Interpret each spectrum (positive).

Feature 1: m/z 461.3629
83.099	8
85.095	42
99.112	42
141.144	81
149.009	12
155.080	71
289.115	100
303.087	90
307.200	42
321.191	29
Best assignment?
Ion formula C29H49O4+; adduct and structure open. A better scan would help confirm this. Some main peaks are unassigned, so the spectrum may be mixed. Retention 18.0 min.

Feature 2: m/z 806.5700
146.982	40	C2H5NaO4P+
184.074	3
491.255	3
601.520	24
623.502	100
747.495	55	C41H73NaO8P+ (C3H9N lost)
806.569	32	C44H82NNaO8P+ precursor
Which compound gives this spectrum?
Probably PC 36:3, C44H82NO8P, as [M+Na]+. Confidence 0.83. Retention 19.4 min.

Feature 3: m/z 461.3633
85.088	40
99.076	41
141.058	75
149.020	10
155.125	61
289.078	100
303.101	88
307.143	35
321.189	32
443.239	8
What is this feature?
Ion formula probably C29H49O4+. A better scan would help confirm this. Some main peaks are unassigned, so the spectrum may be mixed. Retention 19.3 min.

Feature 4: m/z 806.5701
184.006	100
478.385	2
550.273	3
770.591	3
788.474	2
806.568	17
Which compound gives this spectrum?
Ion formula probably C46H81NO8P+. A better scan would help confirm this. Retention 18.3 min.

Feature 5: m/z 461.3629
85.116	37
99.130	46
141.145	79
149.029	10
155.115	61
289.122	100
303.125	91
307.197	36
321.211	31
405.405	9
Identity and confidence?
Ion formula C29H49O4+; adduct and structure open. A better scan would help confirm this. Some main peaks are unassigned, so the spectrum may be mixed. Retention 18.4 min.

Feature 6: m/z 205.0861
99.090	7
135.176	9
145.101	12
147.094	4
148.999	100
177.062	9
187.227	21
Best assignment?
Ion formula probably C12H13O3+. A better scan would help confirm this. Some main peaks are unassigned, so the spectrum may be mixed. Retention 19.2 min.

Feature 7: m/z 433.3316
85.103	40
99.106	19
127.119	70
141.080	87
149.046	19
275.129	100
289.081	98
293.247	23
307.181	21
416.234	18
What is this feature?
Ion formula probably C27H45O4+. A better scan would help confirm this. Some main peaks are unassigned, so the spectrum may be mixed. Retention 17.8 min.

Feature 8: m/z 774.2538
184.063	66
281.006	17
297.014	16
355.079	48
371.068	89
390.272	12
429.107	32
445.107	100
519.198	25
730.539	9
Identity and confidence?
Reads as siloxane background ion. A better scan would help confirm this. Confidence 0.93. Retention 19.8 min.

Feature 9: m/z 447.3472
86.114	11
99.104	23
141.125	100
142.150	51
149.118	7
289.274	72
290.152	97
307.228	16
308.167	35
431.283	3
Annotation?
Ion formula probably C28H47O4+. Some main peaks are unassigned, so the spectrum may be mixed. Retention 19.2 min.

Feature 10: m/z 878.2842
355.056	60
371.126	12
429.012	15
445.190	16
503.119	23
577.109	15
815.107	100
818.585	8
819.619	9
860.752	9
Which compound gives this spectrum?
Reads as siloxane background ion. A better scan would help confirm this. Confidence 0.93. Retention 19.7 min.

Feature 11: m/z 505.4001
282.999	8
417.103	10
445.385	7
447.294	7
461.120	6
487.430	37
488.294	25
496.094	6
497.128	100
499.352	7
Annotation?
Ion formula probably C30H53N2O4+. A better scan would help confirm this. Some main peaks are unassigned, so the spectrum may be mixed. Retention 18.1 min.

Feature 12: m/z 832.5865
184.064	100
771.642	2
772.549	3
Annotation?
Ion formula C48H83NO8P+; adduct and structure open. A better scan would help confirm this. Confidence 0.92. Retention 18.3 min.

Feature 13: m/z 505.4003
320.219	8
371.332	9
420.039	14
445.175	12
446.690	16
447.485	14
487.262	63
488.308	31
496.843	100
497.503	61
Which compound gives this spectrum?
Ion formula probably C30H53N2O4+. A better scan would help confirm this. Some main peaks are unassigned, so the spectrum may be mixed. Retention 19.5 min.

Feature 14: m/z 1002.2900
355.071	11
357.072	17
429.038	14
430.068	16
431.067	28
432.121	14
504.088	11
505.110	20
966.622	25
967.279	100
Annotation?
Reads as siloxane background ion. A better scan would help confirm this. Confidence 0.93. Retention 19.0 min.

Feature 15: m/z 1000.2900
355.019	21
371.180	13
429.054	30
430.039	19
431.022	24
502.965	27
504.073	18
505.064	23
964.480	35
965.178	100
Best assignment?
Reads as siloxane background ion. A better scan would help confirm this. Confidence 0.93. Retention 19.0 min.

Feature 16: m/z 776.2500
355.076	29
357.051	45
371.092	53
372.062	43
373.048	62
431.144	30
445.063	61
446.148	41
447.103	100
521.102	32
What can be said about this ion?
Reads as siloxane background ion. A better scan would help confirm this. Confidence 0.92. Retention 19.8 min.

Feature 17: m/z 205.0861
145.074	15
149.095	100	C10H13O+ (C2O2 lost)
159.203	6
177.040	9
187.166	19
Annotation?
Ion formula probably C12H13O3+. Confidence 0.73. Retention 19.6 min.
Chance of each structure for C12H12O3 [M+H]+: 4-ethyl-7-methoxycoumarin, CCc1cc(=O)oc2cc(OC)ccc12, p=42%; something else, p=58%

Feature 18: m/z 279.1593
149.024	100	C8H5O3+
279.157	4	C16H23O4+ precursor
Best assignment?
Likely formula C16H22O4 ([M+H]+, ion C16H23O4+). Class: Benzene and substituted derivatives. Confidence 0.86. Retention 19.0 min.
Chance of each structure for C16H22O4 [M+H]+: Dibutyl phthalate, CCCCOC(=O)c1ccccc1C(=O)OCCCC, p=34%; Diisobutyl phthalate, CC(C)COC(=O)c1ccccc1C(=O)OCC(C)C, p=5%; Octyl hydrogen phthalate, CCCCCCCCOC(=O)c1ccccc1C(=O)O, p=4%; something else, p=57%

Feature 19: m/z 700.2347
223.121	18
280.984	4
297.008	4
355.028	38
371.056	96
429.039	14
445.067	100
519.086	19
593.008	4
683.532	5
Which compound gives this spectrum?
Reads as siloxane background ion. A better scan would help confirm this. Confidence 0.93. Retention 18.2 min.

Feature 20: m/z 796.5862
184.060	100	C8H10NO4+
655.594	4
736.488	2
737.520	9
738.617	3
753.533	17
Identity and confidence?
Ion formula probably C45H83NO8P+. Retention 19.6 min.

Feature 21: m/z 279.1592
149.024	100	C8H5O3+
279.158	4	C16H23O4+ precursor
Annotation?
Likely formula C16H22O4 ([M+H]+, ion C16H23O4+). Class: Benzene and substituted derivatives. Confidence 0.88. Retention 18.4 min.
Chance of each structure for C16H22O4 [M+H]+: Octyl hydrogen phthalate, CCCCCCCCOC(=O)c1ccccc1C(=O)O, p=30%; Diisobutyl phthalate, CC(C)COC(=O)c1ccccc1C(=O)OCC(C)C, p=5%; Dibutyl phthalate, CCCCOC(=O)c1ccccc1C(=O)OCCCC, p=5%; something else, p=60%

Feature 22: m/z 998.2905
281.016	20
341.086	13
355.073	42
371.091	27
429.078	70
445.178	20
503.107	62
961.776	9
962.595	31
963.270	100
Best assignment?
Reads as siloxane background ion. A better scan would help confirm this. Confidence 0.93. Retention 19.1 min.

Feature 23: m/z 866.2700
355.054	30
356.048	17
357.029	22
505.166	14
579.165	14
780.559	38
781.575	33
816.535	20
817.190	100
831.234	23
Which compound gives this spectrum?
Reads as siloxane background ion. A better scan would help confirm this. Confidence 0.93. Retention 18.8 min.

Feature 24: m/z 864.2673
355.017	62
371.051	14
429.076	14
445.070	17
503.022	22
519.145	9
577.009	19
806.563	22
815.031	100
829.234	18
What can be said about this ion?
Reads as siloxane background ion. A better scan would help confirm this. Confidence 0.93. Retention 18.9 min.

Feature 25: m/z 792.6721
184.021	37
264.244	41
526.330	2
552.428	2
600.618	3
612.595	100	C38H78NO4+
614.619	11
630.630	32
Identity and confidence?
Tentatively the lipid HexCer 42:2;O2 (C48H91NO8, [M+H-H2O]+). Confidence 0.51. Retention 19.7 min.

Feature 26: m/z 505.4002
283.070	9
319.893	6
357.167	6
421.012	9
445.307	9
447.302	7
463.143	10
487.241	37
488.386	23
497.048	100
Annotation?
Ion formula probably C30H53N2O4+. A better scan would help confirm this. Some main peaks are unassigned, so the spectrum may be mixed. Retention 19.2 min.

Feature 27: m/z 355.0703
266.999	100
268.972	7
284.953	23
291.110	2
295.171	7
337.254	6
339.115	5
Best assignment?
Reads as siloxane background ion. A better scan would help confirm this. Confidence 0.93. Retention 19.1 min.

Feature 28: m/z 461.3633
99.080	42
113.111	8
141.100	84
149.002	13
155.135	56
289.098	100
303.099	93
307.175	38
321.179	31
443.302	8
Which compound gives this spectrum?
Ion formula C29H49O4+; adduct and structure open. A better scan would help confirm this. Some main peaks are unassigned, so the spectrum may be mixed. Retention 19.8 min.

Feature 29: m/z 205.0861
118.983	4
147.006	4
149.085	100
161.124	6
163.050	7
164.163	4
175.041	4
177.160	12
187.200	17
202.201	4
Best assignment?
Ion formula C12H13O3+; adduct and structure open. A better scan would help confirm this. Some main peaks are unassigned, so the spectrum may be mixed. Retention 18.0 min.

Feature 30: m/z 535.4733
95.085	57	C7H11+
97.101	30	C7H13+
109.101	59	C8H13+
111.117	14	C8H15+
121.101	41	C9H13+
123.117	26	C9H15+
135.117	31	C10H15+
191.180	18	C14H23+
209.190	32	C14H25O+
535.473	100	C34H63O4+ precursor
Best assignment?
Ion formula probably C34H63O4+. Retention 18.0 min.

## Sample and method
Organism or sample type: Homo sapiens
Mass spectrometer: LTQ Velos ETD
This injection: clinical group: reference population, no known metabolic disease; material: cerebrospinal fluid; method: LC-MS/MS lipidomics, positive mode
Dataset: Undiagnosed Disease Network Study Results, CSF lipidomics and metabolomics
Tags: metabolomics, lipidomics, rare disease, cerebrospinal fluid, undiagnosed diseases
